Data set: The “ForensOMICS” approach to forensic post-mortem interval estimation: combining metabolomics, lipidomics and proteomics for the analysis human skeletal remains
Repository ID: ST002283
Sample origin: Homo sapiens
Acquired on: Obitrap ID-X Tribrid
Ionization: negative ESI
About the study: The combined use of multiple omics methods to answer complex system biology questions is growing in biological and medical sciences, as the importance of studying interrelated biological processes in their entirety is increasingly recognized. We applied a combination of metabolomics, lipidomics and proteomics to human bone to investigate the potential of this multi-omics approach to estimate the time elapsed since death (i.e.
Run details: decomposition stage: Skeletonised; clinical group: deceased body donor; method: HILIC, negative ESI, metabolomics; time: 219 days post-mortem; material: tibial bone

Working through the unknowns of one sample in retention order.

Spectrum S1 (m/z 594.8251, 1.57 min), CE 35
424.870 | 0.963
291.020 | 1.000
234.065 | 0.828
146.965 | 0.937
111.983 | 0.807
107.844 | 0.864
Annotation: Reads as inorganic or metal-containing ion.

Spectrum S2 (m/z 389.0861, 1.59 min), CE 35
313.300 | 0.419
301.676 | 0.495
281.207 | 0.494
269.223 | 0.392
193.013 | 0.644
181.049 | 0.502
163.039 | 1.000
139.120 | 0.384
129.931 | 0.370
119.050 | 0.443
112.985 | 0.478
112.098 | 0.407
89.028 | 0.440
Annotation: Best ion formula, uncertain: C19H17O9-. Much of the strong signal is not assigned to this ion.

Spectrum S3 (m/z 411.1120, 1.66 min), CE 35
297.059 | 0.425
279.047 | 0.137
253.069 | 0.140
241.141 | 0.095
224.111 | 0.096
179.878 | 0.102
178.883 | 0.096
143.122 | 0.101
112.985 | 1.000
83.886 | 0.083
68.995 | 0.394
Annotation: Candidate ion formulas, none certain: C19H19F3N2O3P- 0.08.
